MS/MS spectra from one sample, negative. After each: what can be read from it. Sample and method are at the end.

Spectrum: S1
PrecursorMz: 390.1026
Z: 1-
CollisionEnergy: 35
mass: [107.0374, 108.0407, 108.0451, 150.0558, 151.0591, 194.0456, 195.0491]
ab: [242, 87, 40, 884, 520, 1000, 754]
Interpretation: The ion is C18H17N2O8-. What was isolated is the M+1 isotope of that ion. (p = 0.98). Retention time: 7.0 min.

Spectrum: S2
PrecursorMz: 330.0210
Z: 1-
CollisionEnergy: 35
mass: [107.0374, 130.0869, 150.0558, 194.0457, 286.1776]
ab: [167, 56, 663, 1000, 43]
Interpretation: Candidate ion formulas, none certain: C12H13NO6PS- (73% of fragment height); C13H13ClNO5S- (73% of fragment height); C10H8N3O10- (66% of fragment height). Retention time: 7.0 min.

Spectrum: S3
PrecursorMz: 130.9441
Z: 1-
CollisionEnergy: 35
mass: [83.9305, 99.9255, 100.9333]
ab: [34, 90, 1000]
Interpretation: Reads as inorganic or metal-containing ion. (p = 0.80). Retention time: 7.0 min.

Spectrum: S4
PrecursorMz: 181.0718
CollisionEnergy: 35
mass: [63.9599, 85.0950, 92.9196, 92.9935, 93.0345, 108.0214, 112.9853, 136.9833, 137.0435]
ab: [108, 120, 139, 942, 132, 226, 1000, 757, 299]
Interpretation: Tentative composition C6H13O6-. Much of the strong signal is not assigned to this ion. Retention time: 7.1 min.

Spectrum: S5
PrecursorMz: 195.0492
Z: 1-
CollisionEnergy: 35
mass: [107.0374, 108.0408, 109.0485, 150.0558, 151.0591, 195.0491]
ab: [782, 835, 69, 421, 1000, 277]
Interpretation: The ion is C9H8NO4-. What was isolated is the M+1 isotope of that ion. Retention time: 7.1 min.

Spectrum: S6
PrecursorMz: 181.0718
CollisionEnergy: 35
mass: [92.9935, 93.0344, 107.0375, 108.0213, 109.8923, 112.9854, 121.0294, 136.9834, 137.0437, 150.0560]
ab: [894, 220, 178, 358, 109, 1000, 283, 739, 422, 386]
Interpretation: Tentative composition C6H13O6-. Much of the strong signal is not assigned to this ion. Retention time: 7.0 min.

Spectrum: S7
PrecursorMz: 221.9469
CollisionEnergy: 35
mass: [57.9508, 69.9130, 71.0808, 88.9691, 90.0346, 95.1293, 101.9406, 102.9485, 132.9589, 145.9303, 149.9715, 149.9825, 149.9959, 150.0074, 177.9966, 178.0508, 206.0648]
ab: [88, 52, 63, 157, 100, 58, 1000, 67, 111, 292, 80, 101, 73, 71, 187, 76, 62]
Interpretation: Reads as inorganic or metal-containing ion. (p = 0.80). Retention time: 7.0 min.

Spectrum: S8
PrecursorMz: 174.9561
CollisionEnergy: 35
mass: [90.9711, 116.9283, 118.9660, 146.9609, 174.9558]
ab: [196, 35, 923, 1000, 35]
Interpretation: Likely calcium adduct ion: CaC3H3O6-. (p = 0.89). Retention time: 7.1 min.

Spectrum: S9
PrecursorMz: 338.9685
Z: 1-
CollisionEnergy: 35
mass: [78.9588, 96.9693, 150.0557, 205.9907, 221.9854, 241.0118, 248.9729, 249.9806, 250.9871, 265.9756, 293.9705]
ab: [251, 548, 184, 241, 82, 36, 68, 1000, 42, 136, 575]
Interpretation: Reads as inorganic or metal-containing ion. (p = 0.80). Retention time: 7.0 min.

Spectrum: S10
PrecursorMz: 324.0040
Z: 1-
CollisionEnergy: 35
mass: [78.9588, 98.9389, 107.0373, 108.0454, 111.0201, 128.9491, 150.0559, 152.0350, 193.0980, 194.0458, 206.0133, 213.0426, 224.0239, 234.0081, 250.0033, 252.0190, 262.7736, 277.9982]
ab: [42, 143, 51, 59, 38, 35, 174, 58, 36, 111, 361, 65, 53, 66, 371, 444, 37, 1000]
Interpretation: Precursor loses CH2O2 to 277.9982, C2H2O3 to 250.0033. Retention time: 7.1 min.

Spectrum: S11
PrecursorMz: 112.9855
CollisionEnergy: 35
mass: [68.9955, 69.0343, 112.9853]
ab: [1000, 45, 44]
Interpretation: [M-H]- of C2HF3O2, probably Trifluoroacetic acid, O=C(O)C(F)(F)F. Likely class: Carboxylic acids and derivatives. (p = 0.81). Retention time: 7.1 min.
Structure candidates for C2HF3O2 [M-H]-, most likely first: Trifluoroacetic acid, O=C(O)C(F)(F)F 81% | other 19%
Assigned peaks: 112.9853: precursor | 68.9955: CF3-

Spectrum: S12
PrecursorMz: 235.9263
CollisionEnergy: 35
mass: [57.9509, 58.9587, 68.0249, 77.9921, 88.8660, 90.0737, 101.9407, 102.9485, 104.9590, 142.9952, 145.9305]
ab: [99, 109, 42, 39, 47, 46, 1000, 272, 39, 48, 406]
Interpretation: Reads as inorganic or metal-containing ion. (p = 0.80). Retention time: 7.0 min.

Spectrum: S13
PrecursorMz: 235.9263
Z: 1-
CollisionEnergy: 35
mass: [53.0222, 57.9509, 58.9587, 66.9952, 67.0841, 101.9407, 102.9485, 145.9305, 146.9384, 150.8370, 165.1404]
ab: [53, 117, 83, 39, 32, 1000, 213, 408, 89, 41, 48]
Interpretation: Reads as inorganic or metal-containing ion. (p = 0.80). Retention time: 7.1 min.

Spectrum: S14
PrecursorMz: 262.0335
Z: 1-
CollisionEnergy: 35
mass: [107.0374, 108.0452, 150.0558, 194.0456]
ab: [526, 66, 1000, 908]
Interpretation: [M-H+HCOONa]- of C9H9NO4, probably N-Acetyl Mesalazine, CC(=O)Nc1ccc(O)c(C(=O)O)c1. This ion alone may not settle the call. (p = 0.89). Retention time: 7.1 min.
Assigned peaks: 194.0456: C9H8NO4- | 150.0558: C8H8NO2- (piece *c1cc(NC(C)=O)ccc1O) | 108.0452: C6H6NO- | 107.0374: C6H5NO-•

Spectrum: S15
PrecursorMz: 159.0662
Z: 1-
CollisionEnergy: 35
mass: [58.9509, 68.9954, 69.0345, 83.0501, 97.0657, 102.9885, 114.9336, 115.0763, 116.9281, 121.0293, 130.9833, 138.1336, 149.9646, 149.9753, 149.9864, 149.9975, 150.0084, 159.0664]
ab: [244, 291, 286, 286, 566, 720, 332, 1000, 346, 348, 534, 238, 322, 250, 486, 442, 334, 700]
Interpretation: The ion is C7H11O4-. Much of the strong signal is not assigned to this ion. Retention time: 7.0 min.

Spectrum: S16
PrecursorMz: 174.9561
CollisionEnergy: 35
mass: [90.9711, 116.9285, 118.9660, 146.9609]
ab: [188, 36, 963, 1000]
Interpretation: Likely calcium adduct ion: CaC3H3O6-. (p = 0.89). Retention time: 7.0 min.

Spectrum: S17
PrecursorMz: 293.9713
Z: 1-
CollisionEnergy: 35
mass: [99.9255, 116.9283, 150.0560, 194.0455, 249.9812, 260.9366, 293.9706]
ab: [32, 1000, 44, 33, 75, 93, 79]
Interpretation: Reads as inorganic or metal-containing ion. (p = 0.80). Retention time: 7.0 min.

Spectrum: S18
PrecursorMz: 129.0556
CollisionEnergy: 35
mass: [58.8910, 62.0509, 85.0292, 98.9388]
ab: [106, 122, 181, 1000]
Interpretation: Tentative composition C6H9O3-. Much of the strong signal is not assigned to this ion. Retention time: 7.1 min.

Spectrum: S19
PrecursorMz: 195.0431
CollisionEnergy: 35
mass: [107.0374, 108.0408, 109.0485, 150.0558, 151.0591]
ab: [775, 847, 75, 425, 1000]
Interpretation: The ion is C7H12ClO4-. This ion alone may not settle the call. Much of the strong signal is not assigned to this ion. The spectrum may be mixed. Retention time: 7.0 min.

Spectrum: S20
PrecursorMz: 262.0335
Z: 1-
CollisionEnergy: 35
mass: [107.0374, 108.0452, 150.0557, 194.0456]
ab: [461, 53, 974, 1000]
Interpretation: [M-H+HCOONa]- of C9H9NO4, probably N-Acetyl Mesalazine, CC(=O)Nc1ccc(O)c(C(=O)O)c1. This ion alone may not settle the call. (p = 0.90). Retention time: 7.0 min.
Assigned peaks: 194.0456: C9H8NO4- | 150.0557: C8H8NO2- (piece *c1cc(NC(C)=O)ccc1O) | 108.0452: C6H6NO- | 107.0374: C6H5NO-•

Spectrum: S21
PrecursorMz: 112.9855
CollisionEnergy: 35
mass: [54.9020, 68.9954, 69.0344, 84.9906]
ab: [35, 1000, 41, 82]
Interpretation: [M-H]- of C2HF3O2, probably Trifluoroacetic acid, O=C(O)C(F)(F)F. Likely class: Carboxylic acids and derivatives. (p = 0.81). Retention time: 7.0 min.
Structure candidates for C2HF3O2 [M-H]-, most likely first: Trifluoroacetic acid, O=C(O)C(F)(F)F 81% | other 19%
Assigned peaks: 84.9906: CF3O- | 68.9954: CF3-

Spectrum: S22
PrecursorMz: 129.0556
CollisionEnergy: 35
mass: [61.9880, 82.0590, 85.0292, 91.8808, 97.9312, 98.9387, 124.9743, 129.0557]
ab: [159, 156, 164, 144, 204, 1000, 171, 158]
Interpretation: Tentative composition C6H9O3-. This scan alone may not settle the call. Much of the strong signal is not assigned to this ion. Retention time: 7.0 min.

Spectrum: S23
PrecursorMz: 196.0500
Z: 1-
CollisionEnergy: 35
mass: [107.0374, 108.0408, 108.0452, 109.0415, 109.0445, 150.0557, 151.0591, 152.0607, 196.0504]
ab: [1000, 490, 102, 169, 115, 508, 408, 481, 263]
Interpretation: Precursor loses CO2 to 152.0607. Retention time: 7.0 min.

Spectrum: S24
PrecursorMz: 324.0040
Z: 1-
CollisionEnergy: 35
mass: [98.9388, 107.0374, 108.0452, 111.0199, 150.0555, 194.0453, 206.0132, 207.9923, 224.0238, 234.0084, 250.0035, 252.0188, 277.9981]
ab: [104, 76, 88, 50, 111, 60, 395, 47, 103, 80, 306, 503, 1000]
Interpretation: Precursor loses CH2O2 to 277.9981, C2H2O3 to 250.0035. Candidate ion formulas, none certain: C9H12NO8P2- (77% of fragment height). Assuming C9H12NO8P2-: peaks explained: 277.9981 C8H10NO6P2-, 252.0188 C7H12NO5P2-, 250.0035 C7H10NO5P2-, 234.0084 C7H10NO4P2-, 224.0238 C6H12NO4P2-, 207.9923 C5H8NO4P2-, 206.0132 C6H10NO3P2-, 150.0555 C8H8NO2-, 108.0452 C6H6NO-. Retention time: 7.0 min.

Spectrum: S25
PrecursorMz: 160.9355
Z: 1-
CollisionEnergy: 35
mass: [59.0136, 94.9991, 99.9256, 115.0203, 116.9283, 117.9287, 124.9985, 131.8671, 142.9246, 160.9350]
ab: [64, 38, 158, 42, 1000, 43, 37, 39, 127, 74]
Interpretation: Reads as inorganic or metal-containing ion. (p = 0.80). Retention time: 7.1 min.

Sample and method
Organism or sample type: Homo sapiens
Instrument: Thermo Fusion Tribrid Orbitrap
Clinical group: ulcerative colitis
Treatment: after FMT-AID
Material: colon biopsy
Sample: chromatography: Reversed phase; ACQUITY UPLC CSH C18 (100 x 1 mm, 1.7 um); factor: Post-FMT
Title: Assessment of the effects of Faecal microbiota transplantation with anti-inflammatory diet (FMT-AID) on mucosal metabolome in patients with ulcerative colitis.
